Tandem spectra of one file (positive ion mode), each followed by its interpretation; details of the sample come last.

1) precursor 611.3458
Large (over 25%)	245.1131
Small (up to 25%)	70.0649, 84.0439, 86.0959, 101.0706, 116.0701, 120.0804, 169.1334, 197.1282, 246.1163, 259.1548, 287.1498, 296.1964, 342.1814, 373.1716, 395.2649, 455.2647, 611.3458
Low-mass fragments fit 86.0959 C5H12N+, 70.0649 C4H8N+. Possible markers: 70.0649 (proline immonium). Formula: undetermined. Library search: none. RT = 372 s

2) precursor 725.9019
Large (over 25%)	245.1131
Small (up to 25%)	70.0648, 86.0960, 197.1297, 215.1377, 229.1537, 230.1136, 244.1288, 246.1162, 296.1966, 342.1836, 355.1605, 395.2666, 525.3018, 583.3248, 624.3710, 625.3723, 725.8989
Low-mass fragments fit 86.0960 C5H12N+, 70.0648 C4H8N+. Possible markers: 70.0648 (proline immonium). Formula: undetermined. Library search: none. RT = 376 s

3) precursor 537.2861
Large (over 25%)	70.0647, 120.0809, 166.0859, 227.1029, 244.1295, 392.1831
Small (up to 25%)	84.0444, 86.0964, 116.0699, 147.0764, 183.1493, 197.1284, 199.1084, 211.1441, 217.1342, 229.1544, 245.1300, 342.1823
Low-mass fragments fit 147.0764 C5H11N2O3+, 116.0699 C5H10NO2+, 86.0964 C5H12N+, 84.0444 C4H6NO+, 70.0647 C4H8N+. Possible markers: 86.0964 (leucine or isoleucine immonium), 70.0647 (proline immonium). Formula: undetermined. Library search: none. RT = 378 s

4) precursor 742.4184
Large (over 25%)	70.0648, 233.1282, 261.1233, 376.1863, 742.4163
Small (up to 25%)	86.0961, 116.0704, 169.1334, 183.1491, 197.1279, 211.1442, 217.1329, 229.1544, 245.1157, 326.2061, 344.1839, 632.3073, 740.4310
Low-mass fragments fit 116.0704 C5H10NO2+, 86.0961 C5H12N+, 70.0648 C4H8N+. Possible markers: 86.0961 (leucine or isoleucine immonium), 70.0648 (proline immonium). Formula: undetermined. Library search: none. RT = 379 s

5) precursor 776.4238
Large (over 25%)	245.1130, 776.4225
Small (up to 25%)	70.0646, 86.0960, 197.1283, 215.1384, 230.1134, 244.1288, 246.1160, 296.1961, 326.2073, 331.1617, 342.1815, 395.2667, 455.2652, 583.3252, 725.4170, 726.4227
Low-mass fragments fit 86.0960 C5H12N+, 70.0646 C4H8N+. Formula: undetermined. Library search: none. RT = 381 s

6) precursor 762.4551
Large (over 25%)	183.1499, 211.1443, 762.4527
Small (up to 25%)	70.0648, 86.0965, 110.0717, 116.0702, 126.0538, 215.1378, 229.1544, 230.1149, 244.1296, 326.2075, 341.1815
Low-mass fragments fit 116.0702 C5H10NO2+, 86.0965 C5H12N+, 70.0648 C4H8N+. Possible markers: 86.0965 (leucine or isoleucine immonium), 70.0648 (proline immonium). Formula: undetermined. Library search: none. RT = 381 s

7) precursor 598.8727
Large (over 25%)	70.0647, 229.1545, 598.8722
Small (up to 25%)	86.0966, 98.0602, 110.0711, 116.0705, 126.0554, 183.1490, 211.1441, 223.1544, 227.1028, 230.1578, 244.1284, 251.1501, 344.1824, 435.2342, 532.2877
Low-mass fragments fit 126.0554 C6H8NO2+, 116.0705 C5H10NO2+, 98.0602 C5H8NO+, 86.0966 C5H12N+, 70.0647 C4H8N+. Possible markers: 86.0966 (leucine or isoleucine immonium), 70.0647 (proline immonium). Formula: undetermined. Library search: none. RT = 383 s

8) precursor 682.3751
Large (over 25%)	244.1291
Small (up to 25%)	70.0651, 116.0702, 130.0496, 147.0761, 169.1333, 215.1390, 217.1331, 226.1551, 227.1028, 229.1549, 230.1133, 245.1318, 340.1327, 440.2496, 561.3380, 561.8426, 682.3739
Low-mass fragments fit 147.0761 C5H11N2O3+, 70.0651 C4H8N+. Formula: undetermined. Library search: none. RT = 387 s

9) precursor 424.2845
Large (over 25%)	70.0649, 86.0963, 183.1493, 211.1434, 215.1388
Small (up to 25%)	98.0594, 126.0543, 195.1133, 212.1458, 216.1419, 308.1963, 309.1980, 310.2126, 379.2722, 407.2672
Low-mass fragments fit 86.0963 C5H12N+, 70.0649 C4H8N+. Possible markers: 86.0963 (leucine or isoleucine immonium), 70.0649 (proline immonium). Formula: undetermined. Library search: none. RT = 392 s

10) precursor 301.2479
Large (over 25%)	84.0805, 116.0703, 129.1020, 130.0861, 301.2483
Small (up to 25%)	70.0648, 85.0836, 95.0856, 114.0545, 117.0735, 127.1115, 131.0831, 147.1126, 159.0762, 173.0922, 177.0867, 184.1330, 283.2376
[M+H]+ of C16H32N2O3; probably Lys-C10:0, CCCCCCCCCC(=O)NC(CCCCN)C(=O)O or a near isomer. Likely class: Carboxylic acids and derivatives. Estimated probability 0.71. RT = 394 s.
Possible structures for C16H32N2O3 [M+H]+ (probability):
Lys-C10:0, CCCCCCCCCC(=O)NC(CCCCN)C(=O)O: 49%
other: 51%

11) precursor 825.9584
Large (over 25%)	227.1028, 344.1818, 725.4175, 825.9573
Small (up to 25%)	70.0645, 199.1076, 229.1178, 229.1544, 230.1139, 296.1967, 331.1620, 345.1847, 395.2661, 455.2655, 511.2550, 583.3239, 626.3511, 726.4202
Low-mass fragments fit 70.0645 C4H8N+. Formula: undetermined. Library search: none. RT = 394 s

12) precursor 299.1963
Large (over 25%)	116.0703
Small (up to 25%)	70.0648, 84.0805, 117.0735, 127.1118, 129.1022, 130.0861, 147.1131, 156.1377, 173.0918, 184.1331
[M+H]+ of C15H26N2O4; probably 1-[2-(octanoylamino)acetyl]pyrrolidine-2-carboxylic acid, CCCCCCCC(=O)NCC(=O)N1CCCC1C(=O)O or a near isomer. Estimated probability 0.76. RT = 396 s.
Possible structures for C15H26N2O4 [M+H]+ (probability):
1-[2-(octanoylamino)acetyl]pyrrolidine-2-carboxylic acid, CCCCCCCC(=O)NCC(=O)N1CCCC1C(=O)O: 76%
other: 24%

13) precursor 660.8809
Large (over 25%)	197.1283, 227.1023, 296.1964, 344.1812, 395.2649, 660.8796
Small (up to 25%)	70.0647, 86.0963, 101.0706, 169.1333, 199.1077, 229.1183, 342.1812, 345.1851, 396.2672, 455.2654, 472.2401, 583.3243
Low-mass fragments fit 101.0706 C4H9N2O+, 86.0963 C5H12N+, 70.0647 C4H8N+. Possible markers: 70.0647 (proline immonium). Formula: undetermined. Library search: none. RT = 399 s

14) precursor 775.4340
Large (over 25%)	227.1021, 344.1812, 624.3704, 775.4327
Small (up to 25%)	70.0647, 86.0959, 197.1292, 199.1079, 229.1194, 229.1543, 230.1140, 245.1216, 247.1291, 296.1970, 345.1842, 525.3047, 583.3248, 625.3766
Ion formula probably C40H60N6NaO8+. This ion alone may not settle the call. Estimated probability 0.68. RT = 399 s

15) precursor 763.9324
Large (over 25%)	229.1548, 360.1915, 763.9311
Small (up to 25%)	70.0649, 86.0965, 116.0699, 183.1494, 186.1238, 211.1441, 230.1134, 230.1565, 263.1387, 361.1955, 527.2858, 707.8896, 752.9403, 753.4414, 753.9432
Low-mass fragments fit 116.0699 C5H10NO2+, 86.0965 C5H12N+, 70.0649 C4H8N+. Possible markers: 86.0965 (leucine or isoleucine immonium), 70.0649 (proline immonium). Formula: undetermined. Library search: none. RT = 400 s

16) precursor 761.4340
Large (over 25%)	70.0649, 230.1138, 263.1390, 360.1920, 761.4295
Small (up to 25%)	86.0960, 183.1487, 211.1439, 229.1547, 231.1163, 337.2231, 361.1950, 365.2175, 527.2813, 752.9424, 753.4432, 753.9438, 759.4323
Low-mass fragments fit 86.0960 C5H12N+, 70.0649 C4H8N+. Possible markers: 70.0649 (proline immonium). Formula: undetermined. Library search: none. RT = 407 s

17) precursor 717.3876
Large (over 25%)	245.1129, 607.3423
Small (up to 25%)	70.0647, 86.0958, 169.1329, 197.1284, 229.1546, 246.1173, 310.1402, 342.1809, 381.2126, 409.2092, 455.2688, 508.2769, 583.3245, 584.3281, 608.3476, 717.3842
Low-mass fragments fit 86.0958 C5H12N+, 70.0647 C4H8N+. Possible markers: 70.0647 (proline immonium). Formula: undetermined. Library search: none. RT = 409 s

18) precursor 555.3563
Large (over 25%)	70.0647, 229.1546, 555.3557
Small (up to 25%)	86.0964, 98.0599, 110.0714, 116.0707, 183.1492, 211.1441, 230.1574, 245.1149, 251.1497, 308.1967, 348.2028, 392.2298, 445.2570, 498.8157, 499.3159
Low-mass fragments fit 116.0707 C5H10NO2+, 86.0964 C5H12N+, 70.0647 C4H8N+. Possible markers: 86.0964 (leucine or isoleucine immonium), 70.0647 (proline immonium). Formula: undetermined. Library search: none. RT = 410 s

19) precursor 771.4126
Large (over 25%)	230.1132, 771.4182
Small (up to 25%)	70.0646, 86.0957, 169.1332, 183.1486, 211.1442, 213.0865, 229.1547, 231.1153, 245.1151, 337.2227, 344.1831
Low-mass fragments fit 86.0957 C5H12N+, 70.0646 C4H8N+. Possible markers: 70.0646 (proline immonium). Formula: undetermined. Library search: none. RT = 410 s

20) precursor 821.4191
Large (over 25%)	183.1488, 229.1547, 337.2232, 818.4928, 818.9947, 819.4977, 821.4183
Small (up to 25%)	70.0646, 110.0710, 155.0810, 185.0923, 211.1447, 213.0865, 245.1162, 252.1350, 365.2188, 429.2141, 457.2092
Ion formula probably C41H57N8O10+. Estimated probability 0.61. RT = 412 s

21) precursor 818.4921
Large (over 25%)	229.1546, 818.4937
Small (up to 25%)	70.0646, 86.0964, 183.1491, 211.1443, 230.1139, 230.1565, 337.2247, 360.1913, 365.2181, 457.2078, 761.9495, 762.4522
Low-mass fragments fit 86.0964 C5H12N+, 70.0646 C4H8N+. Possible markers: 86.0964 (leucine or isoleucine immonium), 70.0646 (proline immonium). Formula: undetermined. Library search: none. RT = 413 s

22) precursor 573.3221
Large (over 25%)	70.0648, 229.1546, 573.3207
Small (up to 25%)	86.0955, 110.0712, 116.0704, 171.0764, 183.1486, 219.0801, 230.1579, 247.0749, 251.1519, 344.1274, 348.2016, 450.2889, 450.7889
Low-mass fragments fit 116.0704 C5H10NO2+, 70.0648 C4H8N+. Possible markers: 70.0648 (proline immonium). Formula: undetermined. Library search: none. RT = 416 s

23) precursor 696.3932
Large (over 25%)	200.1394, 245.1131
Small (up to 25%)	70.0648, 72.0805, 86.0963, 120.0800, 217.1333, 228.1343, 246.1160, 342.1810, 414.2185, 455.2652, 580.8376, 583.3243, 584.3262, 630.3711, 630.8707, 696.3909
Low-mass fragments fit 86.0963 C5H12N+, 72.0805 C4H10N+, 70.0648 C4H8N+. Possible markers: 70.0648 (proline immonium). Formula: undetermined. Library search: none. RT = 419 s

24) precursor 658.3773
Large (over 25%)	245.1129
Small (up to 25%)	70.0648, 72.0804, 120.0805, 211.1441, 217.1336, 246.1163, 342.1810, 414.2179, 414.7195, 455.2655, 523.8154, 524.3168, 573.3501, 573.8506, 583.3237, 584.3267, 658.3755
Low-mass fragments fit 72.0804 C4H10N+, 70.0648 C4H8N+. Possible markers: 70.0648 (proline immonium). Formula: undetermined. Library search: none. RT = 429 s

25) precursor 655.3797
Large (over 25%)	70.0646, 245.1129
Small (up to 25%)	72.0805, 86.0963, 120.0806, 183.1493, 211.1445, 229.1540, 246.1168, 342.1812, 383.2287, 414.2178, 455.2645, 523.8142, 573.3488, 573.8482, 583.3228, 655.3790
Low-mass fragments fit 86.0963 C5H12N+, 72.0805 C4H10N+, 70.0646 C4H8N+. Possible markers: 70.0646 (proline immonium). Candidate ion formulas, none certain: C33H55N2O11+ 0.10. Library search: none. RT = 433 s

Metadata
Organism or sample type: Burkholderia
Acquired on: impact
Extract: solid-phase extraction
Time: 48 h
Medium: LB
Title: Burkholderia trimethoprim LB
Repository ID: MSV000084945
